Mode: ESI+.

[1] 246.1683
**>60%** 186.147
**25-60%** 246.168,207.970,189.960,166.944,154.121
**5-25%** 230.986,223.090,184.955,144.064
Tentative composition C12H24NO4+. Retention time: 224 s.

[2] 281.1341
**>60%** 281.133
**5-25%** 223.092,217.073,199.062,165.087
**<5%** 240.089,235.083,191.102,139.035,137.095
Small ions: 137.095 C9H13O+. No formula scored well. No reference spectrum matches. Retention time: 225 s.

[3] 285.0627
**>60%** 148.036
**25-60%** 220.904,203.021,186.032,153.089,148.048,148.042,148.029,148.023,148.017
No formula scored well. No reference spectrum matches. Retention time: 227 s.

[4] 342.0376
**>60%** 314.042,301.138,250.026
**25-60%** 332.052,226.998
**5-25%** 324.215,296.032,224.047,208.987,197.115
Precursor loses CO to 314.042, CH2O2 to 296.032. No formula scored well. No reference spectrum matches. Retention time: 229 s.

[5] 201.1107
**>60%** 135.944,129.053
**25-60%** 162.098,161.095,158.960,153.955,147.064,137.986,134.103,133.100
Ion C10H17O4+, likely [M+H]+ of C10H16O4; structure open. Much of the strong signal is not assigned to this ion. Retention time: 229 s.

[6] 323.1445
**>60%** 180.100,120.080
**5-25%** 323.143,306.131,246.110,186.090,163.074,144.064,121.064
Small ions: 144.064 C6H10NO3+, 121.064 C8H9O+, 120.080 C8H10N+. No formula scored well. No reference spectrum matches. Retention time: 230 s.

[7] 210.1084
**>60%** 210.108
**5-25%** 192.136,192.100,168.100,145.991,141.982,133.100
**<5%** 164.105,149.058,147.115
Ion formula C9H17NNaO3+; adduct and structure open. Another ion of the same compound would help confirm this. Retention time: 231 s.

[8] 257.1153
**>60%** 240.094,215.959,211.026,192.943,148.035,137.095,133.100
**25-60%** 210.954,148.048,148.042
Small ions: 137.095 C9H13O+, 133.100 C10H13+. No formula scored well. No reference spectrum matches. Retention time: 231 s.

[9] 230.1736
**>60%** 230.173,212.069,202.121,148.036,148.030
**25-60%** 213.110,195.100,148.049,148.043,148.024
Tentative composition C12H24NO3+. Retention time: 235 s.

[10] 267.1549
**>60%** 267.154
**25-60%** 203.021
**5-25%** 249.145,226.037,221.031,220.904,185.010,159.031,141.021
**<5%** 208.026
Tentative composition C13H24NaO4+. The call may need more than this one scan. Retention time: 237 s.

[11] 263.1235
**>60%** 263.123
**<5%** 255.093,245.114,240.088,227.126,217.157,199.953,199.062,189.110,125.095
Small ions: 125.095 C8H13O+. No formula scored well. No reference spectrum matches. Retention time: 237 s.

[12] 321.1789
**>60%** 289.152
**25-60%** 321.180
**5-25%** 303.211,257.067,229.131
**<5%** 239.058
Precursor loses CH4O to 289.152. Ranked ion formulas (unconfirmed): C17H25N2O4+, score 0.50. The first would be C17H24N2O4 as [M+H]+. Under C17H25N2O4+: fragment formulas: 289.152 C16H21N2O3+, 229.131 C14H17N2O+. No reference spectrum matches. Retention time: 238 s.

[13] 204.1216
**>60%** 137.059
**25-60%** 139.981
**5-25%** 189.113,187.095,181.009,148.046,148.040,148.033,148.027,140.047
Ion formula C9H18NO4+; adduct and structure open. Retention time: 239 s.

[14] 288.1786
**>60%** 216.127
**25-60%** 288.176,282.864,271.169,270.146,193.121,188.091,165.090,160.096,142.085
Small ions: 160.096 C7H14NO3+, 142.085 C7H12NO2+. No formula scored well. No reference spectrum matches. Retention time: 242 s.

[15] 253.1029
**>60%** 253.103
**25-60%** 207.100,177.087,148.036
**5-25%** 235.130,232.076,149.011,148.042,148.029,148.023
Tentative composition C11H18NaO5+. Another ion of the same compound would help confirm this. Retention time: 244 s.

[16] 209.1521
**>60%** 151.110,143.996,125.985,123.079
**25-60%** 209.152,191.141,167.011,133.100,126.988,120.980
Ion C13H21O2+, likely [M+H]+ of C13H20O2; structure open. Retention time: 245 s.

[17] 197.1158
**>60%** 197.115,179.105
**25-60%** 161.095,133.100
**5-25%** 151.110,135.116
[M+H]+ of C11H16O3; best candidate, uncertain: Loliolide, CC1(C)CC(O)CC2(C)OC(=O)C=C12. Retention time: 247 s.
Fragment ions: 133.100 C10H13+ (CH2O2 + H2O lost) | 135.116 C10H15+ (CH2O3 lost) | 151.110 C10H15O+ (CH2O2 lost) | 161.095 C11H13O+ (2 H2O lost) | 179.105 C11H15O2+ (H2O lost) | 197.115 precursor
Structure candidates for C11H16O3 [M+H]+, most likely first: Loliolide, CC1(C)CC(O)CC2(C)OC(=O)C=C12 0.60 | 1-hydroxy-8-methyl-4-oxatricyclo[4.3.1.13,8]undecan-5-one, CC12CC3CC(O)(CC(C1)C(=O)O3)C2 0.05 | 4-hydroxy-4,8,8-trimethyl-9-oxabicyclo[4.2.1]non-1-en-3-one, CC1(C)CC2CC(C)(O)C(=O)C=C1O2 0.03 | none of these 0.32

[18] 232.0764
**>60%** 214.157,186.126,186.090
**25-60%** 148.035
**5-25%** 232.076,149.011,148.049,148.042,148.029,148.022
No formula scored well. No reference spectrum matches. Retention time: 248 s.

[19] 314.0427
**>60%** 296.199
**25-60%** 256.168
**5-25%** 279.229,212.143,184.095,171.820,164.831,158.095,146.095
Small ions: 158.095 C11H12N+, 146.095 C10H12N+. No formula scored well. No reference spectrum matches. Retention time: 251 s.

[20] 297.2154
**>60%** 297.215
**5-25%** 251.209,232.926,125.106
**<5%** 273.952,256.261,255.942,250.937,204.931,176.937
Precursor loses CH2O2 to 251.209. Small ions: 125.106 C7H13N2+. No formula scored well. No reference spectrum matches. Retention time: 255 s.

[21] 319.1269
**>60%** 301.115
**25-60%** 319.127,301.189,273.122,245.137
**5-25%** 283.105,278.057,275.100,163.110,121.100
Tentative composition C16H19N2O5+. Retention time: 256 s.
Fragment ions: 121.100 C9H13+ | 163.110 C11H15O+ | 273.122 C15H17N2O3+ (CH2O2 lost) | 275.100 C14H15N2O4+ (C2H4O lost) | 283.105 C16H15N2O3+ (2 H2O lost) | 301.115 C16H17N2O4+ (H2O lost) | 319.127 precursor

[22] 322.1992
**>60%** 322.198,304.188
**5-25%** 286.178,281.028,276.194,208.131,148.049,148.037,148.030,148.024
Ion C18H28NO4+, likely [M+H]+ of C18H27NO4; structure open. Retention time: 256 s.
Fragment ions: 208.131 C12H18NO2+ | 276.194 C17H26NO2+ (CH2O2 lost) | 286.178 C18H24NO2+ (2 H2O lost) | 304.188 C18H26NO3+ (H2O lost) | 322.198 precursor

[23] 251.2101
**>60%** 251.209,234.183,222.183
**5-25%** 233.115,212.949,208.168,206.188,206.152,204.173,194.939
Tentative composition C15H27N2O+. Retention time: 256 s.
Fragment ions: 204.173 C14H22N+ (CH5NO lost) | 206.152 C13H20NO+ (C2H7N lost) | 206.188 C14H24N+ (CH3NO lost) | 208.168 C13H22NO+ (C2H5N lost) | 222.183 C14H24NO+ (CH3N lost) | 234.183 C15H24NO+ (NH3 lost) | 251.209 precursor

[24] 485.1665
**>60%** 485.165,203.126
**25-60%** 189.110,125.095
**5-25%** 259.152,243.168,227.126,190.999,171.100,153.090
Small ions: 171.100 C9H15O3+, 153.090 C9H13O2+, 125.095 C8H13O+. Ranked ion formulas (unconfirmed): C20H29N4O8S+, score 0.33. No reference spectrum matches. Retention time: 258 s.

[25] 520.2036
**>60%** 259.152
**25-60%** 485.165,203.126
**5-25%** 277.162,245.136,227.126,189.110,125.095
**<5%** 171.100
Ion C19H38NO13S+, likely [M+NH4]+ of C19H34O13S; structure open. Class: Glycerolipids. Retention time: 258 s.
Fragment ions: 125.095 C8H13O+ | 171.100 C9H15O3+ | 189.110 C9H17O4+ | 203.126 C10H19O4+ | 227.126 C12H19O4+ | 245.136 C12H21O5+ | 259.152 C13H23O5+ | 277.162 C13H25O6+ | 485.165 C19H33O12S+ (H2O + NH3 lost)
Structure candidates for C19H34O13S [M+NH4]+, most likely first: COC(=O)CCCCCCCC(=O)OCC(O)COC1OC(CS(=O)(=O)O)C(O)C(O)C1O (in silico) 0.15 | COC(=O)CCCCCCCC(=O)OCC(CO)OC1OC(CS(=O)(=O)O)C(O)C(O)C1O (in silico) 0.03 | none of these 0.82

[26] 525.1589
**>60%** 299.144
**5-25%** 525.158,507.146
Ion C19H34NaO13S+, likely [M+Na]+ of C19H34O13S; structure open. Another ion of the same compound would help confirm this. Retention time: 258 s.
Fragment ions: 299.144 C13H24NaO6+ | 507.146 C19H32NaO12S+ (H2O lost) | 525.158 precursor

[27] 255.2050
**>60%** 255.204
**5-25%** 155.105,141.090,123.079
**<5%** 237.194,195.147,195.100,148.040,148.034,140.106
Tentative composition C14H27N2O2+. Retention time: 260 s.
Fragment ions: 123.079 C8H11O+ | 140.106 C8H14NO+ | 141.090 C8H13O2+ | 155.105 C9H15O2+ | 195.147 C11H19N2O+ (C3H8O lost) | 237.194 C14H25N2O+ (H2O lost) | 255.204 precursor

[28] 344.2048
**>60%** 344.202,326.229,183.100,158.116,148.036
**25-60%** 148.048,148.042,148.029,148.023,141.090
Small ions: 158.116 C8H16NO2+, 141.090 C8H13O2+. No formula scored well. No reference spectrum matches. Retention time: 262 s.

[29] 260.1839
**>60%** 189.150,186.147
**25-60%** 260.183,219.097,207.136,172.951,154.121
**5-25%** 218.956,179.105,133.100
Tentative composition C13H26NO4+. Retention time: 264 s.
Fragment ions: 133.100 C10H13+ | 154.121 C9H16NO+ | 179.105 C11H15O2+ (C2H11NO2 lost) | 186.147 C10H20NO2+ (C3H6O2 lost) | 189.150 C13H19N+• | 207.136 C13H19O2+ (2 H2O + NH3 lost) | 260.183 precursor

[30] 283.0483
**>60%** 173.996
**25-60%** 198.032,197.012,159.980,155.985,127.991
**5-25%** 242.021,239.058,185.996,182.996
Likely iron adduct ion: FeC11H17NO4+. Retention time: 269 s.

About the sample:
Listed for the study as a whole: Synechococcus, environmental samples
Acquired on: Orbitrap Fusion
Preparation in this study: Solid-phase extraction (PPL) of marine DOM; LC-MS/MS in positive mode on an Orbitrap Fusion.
Method: positive mode MS2, Orbitrap Fusion
Material: algal extract
Project: DOM Interlab-LCMS 2021 - lab20
